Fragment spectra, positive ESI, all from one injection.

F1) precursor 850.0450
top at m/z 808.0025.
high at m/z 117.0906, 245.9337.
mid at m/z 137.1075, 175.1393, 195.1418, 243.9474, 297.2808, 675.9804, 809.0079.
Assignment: No confident formula. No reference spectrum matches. It comes off at 511 s.

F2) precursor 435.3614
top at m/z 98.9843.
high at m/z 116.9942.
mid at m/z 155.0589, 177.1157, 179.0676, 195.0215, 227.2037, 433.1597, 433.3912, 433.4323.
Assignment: [M+H]+ of C24H51O4P; best candidate, uncertain: Tris(2-ethylhexyl)phosphate, CCCCC(CC)COP(=O)(OCC(CC)CCCC)OCC(CC)CCCC. A better scan would help confirm this. (p = 0.51). It comes off at 425 s.
Possible structures for C24H51O4P [M+H]+ (probability): 0.51 Tris(2-ethylhexyl)phosphate, CCCCC(CC)COP(=O)(OCC(CC)CCCC)OCC(CC)CCCC | 0.49 other

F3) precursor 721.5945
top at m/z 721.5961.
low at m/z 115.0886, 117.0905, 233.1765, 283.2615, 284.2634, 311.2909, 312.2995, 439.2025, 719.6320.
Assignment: The ion is C42H82NaO7+. Another ion of the same compound would help confirm this. It comes off at 505 s.

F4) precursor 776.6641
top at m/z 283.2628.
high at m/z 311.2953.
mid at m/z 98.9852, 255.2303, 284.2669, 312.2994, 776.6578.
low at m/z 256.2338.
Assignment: Fragments: 311.2953 C20H39O2+, 283.2628 C18H35O2+. Ion formula probably C44H90NO9+. (p = 0.66). It comes off at 484 s.
Possible structures for C44H86O9 [M+NH4]+ (probability): 0.30 CCCCCCCCCCCCCCCC(=O)OCCOCCOCCOCCOCCOCCOC(=O)CCCCCCCCCCCCCCC | 0.70 other

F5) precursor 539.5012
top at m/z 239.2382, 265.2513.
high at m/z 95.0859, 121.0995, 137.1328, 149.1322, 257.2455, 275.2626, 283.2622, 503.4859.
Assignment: Ion formula probably C34H67O4+. A better scan would help confirm this. (p = 0.73). It comes off at 407 s.

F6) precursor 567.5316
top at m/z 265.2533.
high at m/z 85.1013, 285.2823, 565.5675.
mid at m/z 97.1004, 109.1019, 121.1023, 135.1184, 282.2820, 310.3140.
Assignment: The ion is C36H71O4+. A better scan would help confirm this. (p = 0.90). It comes off at 573 s.

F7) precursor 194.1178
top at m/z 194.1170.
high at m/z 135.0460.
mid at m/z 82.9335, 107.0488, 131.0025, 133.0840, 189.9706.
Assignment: Ion formula probably C11H16NO2+. It comes off at 200 s.

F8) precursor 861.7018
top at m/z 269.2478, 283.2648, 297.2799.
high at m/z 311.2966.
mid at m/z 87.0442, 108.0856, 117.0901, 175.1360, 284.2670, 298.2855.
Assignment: No confident formula. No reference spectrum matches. It comes off at 515 s.

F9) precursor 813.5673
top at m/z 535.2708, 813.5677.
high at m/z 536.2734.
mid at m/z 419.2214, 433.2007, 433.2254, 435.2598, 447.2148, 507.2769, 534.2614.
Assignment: Peaks explained: 535.2708 C33H35N4O3+, 447.2148 C29H27N4O+, 419.2214 C28H27N4+. Ion formula probably C53H73N4O3+. (p = 0.61). It comes off at 482 s.
Possible structures for C53H72N4O3 [M+H]+ (probability): 0.36 C=CC1=C(C)C2=NC1=CC1=NC(=CC3=C(C)C4=C(O)CC(=C5NC(=C2)C(C)C5CCC(=O)OCC=C(C)CCCC(C)CCCC(C)CCCC(C)C)C4=N3)C(CC)=C1C | 0.64 other

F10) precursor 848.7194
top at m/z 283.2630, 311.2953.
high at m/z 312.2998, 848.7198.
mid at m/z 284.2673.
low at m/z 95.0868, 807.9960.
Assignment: [M+NH4]+ of C48H94O10; a weak lead is CCCCCCCCCCCCCCCCCC(=O)OCCOCCOCCOCCOCCOCCOCCOC(=O)CCCCCCCCCCCCCCC or something close to it. Class: Glycerolipids. (p = 0.53). It comes off at 568 s.
Possible structures for C48H94O10 [M+NH4]+ (probability): 0.44 CCCCCCCCCCCCCCCCCC(=O)OCCOCCOCCOCCOCCOCCOCCOC(=O)CCCCCCCCCCCCCCC | 0.56 other

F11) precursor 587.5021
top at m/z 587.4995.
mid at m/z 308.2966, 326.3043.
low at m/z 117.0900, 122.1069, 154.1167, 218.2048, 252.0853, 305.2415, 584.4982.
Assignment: The ion is C36H68NaO4+. Another ion of the same compound would help confirm this. It comes off at 457 s.

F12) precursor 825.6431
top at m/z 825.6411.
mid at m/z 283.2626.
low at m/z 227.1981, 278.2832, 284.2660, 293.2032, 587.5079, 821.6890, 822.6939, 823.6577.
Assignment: No confident formula. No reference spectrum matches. It comes off at 430 s.

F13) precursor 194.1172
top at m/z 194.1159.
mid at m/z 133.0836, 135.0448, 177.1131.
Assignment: The ion is C11H16NO2+. It comes off at 233 s.

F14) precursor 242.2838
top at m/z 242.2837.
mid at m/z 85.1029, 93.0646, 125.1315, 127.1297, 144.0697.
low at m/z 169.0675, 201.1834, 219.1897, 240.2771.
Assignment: The ion is C16H36N+. It comes off at 293 s.

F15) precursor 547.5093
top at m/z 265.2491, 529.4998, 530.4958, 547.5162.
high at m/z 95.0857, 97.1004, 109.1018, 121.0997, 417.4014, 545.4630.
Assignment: Mass differences fit H2O to 529.4998. No confident formula. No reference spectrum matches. It comes off at 442 s.

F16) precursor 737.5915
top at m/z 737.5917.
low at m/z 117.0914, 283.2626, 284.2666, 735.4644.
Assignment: Main product ions: 283.2626 C18H35O2+, 117.0914 C6H13O2+. Ion formula probably C44H81O8+. (p = 0.51). It comes off at 522 s.
Possible structures for C44H80O8 [M+H]+ (probability): 0.10 bis(2-octadecoxy-2-oxoethyl) (E)-but-2-enedioate, CCCCCCCCCCCCCCCCCCOC(=O)COC(=O)C=CC(=O)OCC(=O)OCCCCCCCCCCCCCCCCCC | 0.90 other

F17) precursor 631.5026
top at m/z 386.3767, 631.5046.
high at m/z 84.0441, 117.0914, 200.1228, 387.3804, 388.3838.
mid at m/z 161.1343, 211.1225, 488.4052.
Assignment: No confident formula. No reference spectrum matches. It comes off at 368 s.

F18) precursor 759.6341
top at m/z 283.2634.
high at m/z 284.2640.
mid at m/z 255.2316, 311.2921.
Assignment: Ranked ion formulas (unconfirmed): C43H88N2O6P+ (score 0.09, explains 83%). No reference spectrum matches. It comes off at 481 s.

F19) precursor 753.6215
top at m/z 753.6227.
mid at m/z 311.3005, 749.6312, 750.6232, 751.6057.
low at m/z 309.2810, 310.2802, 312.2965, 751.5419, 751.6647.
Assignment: No confident formula. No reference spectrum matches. It comes off at 552 s.

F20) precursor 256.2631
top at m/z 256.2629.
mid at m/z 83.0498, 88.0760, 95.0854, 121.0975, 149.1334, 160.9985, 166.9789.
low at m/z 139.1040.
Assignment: Main product ions: 95.0854 C7H11+, 88.0760 C4H10NO+. Likely formula C16H33NO ([M+H]+, ion C16H34NO+). It comes off at 363 s.

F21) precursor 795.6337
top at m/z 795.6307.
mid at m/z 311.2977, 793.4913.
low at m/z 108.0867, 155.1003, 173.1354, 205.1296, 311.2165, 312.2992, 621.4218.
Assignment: No confident formula. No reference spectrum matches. It comes off at 551 s.

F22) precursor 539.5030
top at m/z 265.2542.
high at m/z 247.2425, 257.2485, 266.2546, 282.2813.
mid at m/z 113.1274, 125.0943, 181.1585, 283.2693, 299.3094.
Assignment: Fragment formulas: 257.2485 C16H33O2+, 247.2425 C18H31+. Ion formula probably C34H67O4+. It comes off at 470 s.

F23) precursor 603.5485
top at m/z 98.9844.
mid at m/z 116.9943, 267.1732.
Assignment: Ranked ion formulas (unconfirmed): C36H76O4P+ (score 0.50, explains 46%). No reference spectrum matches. It comes off at 493 s.

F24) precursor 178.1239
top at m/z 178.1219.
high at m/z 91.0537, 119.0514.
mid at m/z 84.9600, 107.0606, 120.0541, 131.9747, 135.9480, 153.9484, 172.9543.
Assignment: Mass differences fit C3H9N to 119.0514. No confident formula. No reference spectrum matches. It comes off at 143 s.

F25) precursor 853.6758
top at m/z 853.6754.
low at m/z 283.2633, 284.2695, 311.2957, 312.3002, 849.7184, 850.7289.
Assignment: [M+Na]+ of C48H94O10; a weak lead is CCCCCCCCCCCCCCCCCC(=O)OCCOCCOCCOCCOCCOCCOCCOC(=O)CCCCCCCCCCCCCCC or something close to it. Another ion of the same compound would help confirm this. (p = 0.61). It comes off at 574 s.

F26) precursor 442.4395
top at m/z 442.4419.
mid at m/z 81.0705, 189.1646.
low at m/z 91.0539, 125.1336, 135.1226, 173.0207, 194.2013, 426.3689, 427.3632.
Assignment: Ion formula probably C31H56N+. A better scan would help confirm this. It comes off at 478 s.

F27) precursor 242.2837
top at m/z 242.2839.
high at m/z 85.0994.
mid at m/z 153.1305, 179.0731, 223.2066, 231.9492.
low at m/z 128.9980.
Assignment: Ion formula probably C16H36N+. A better scan would help confirm this. It comes off at 321 s.

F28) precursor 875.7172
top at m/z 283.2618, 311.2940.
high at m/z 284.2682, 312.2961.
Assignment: Fragment formulas: 311.2940 C20H39O2+, 283.2618 C18H35O2+. [M+H]+ of C50H98O11; a weak lead is CCCCCCCCCCCCCCCCCC(=O)OCCOCCOCCOCCOCCOCCOCCOCCOC(=O)CCCCCCCCCCCCCCC or something close to it. (p = 0.51). It comes off at 552 s.
Possible structures for C50H98O11 [M+H]+ (probability): 0.40 CCCCCCCCCCCCCCCCCC(=O)OCCOCCOCCOCCOCCOCCOCCOCCOC(=O)CCCCCCCCCCCCCCC | 0.60 other

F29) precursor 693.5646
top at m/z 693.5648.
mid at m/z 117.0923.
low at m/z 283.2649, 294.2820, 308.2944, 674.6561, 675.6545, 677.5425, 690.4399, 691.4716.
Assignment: No confident formula. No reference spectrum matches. It comes off at 548 s.

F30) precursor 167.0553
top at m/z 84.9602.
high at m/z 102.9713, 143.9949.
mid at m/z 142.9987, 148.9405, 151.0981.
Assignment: Likely formula C6H6N4O2 ([M+H]+, ion C6H7N4O2+). Some main peaks are unassigned, so the spectrum may be mixed. It comes off at 46 s.

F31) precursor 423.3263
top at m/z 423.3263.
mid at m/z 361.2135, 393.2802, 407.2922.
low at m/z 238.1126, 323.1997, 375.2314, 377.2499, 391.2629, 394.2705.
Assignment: The ion is C29H43O2+. A better scan would help confirm this. It comes off at 491 s.

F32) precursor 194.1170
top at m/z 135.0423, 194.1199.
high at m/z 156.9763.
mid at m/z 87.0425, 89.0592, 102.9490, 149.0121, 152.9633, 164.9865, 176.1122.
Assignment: Mass differences fit C3H9N to 135.0423. No confident formula. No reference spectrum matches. It comes off at 132 s.

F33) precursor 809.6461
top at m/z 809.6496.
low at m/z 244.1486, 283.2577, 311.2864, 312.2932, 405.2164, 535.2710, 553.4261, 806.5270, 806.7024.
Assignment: Ion formula probably C46H90NaO9+. Another ion of the same compound would help confirm this. It comes off at 577 s.

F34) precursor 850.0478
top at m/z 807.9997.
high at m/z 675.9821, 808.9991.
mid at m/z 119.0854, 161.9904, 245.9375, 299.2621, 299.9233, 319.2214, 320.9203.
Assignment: Mass differences fit C3H6 to 807.9997. No confident formula. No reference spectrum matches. It comes off at 351 s.

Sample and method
Mass spectrometer: maXis
Run type: blank
Project: AMG 500 09202016
Repository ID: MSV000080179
